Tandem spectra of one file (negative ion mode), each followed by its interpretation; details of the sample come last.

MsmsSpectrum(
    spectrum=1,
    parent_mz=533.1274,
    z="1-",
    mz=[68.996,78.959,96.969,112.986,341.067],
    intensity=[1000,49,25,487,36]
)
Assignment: C23H24F3O11-; most likely C21H24O9 as [M+CF3COO]-. No structure assigned. Class: Organooxygen compounds. Another ion of the same compound would help confirm this. tR 6.1 min. Collision energy 60.
Fragment ions: 68.996 = CF3-; 112.986 = C2F3O2-

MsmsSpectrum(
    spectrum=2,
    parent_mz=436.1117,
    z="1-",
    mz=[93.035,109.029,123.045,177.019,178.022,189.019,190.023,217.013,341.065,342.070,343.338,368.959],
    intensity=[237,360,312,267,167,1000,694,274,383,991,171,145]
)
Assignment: The ion is C24H19O8-. What was isolated is the M+1 isotope of that ion. tR 6.1 min. Collision energy 60.

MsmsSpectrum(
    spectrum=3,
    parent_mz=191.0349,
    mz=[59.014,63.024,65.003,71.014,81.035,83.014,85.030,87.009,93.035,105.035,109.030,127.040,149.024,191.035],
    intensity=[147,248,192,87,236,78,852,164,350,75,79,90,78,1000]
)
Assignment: The ion is C10H7O4-. May be an in-source fragment. The spectrum may be mixed. tR 6.3 min. Collision energy 60.
Fragment ions: 59.014 = C2H3O2-; 63.024 = C5H3-; 65.003 = C4HO-; 71.014 = C3H3O2-; 83.014 = C4H3O2-; 87.009 = C3H3O3-; 93.035 = C6H5O-; 105.035 = C7H5O-; 109.030 = C6H5O2-; 149.024 = C8H5O3-; 191.035 = C10H7O4- precursor

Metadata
Organism: Quercus ilex
Acquired on: Thermo Q Exactive Orbitrap
Preparation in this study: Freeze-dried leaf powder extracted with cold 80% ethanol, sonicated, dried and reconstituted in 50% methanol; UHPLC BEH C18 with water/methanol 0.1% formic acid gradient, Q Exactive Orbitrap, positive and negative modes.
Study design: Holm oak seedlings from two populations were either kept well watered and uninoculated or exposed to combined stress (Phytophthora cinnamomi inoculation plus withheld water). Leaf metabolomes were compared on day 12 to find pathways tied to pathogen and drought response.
Material: leaf
Time: day 12
Treatment: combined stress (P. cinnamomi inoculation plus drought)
Method: negative mode
Data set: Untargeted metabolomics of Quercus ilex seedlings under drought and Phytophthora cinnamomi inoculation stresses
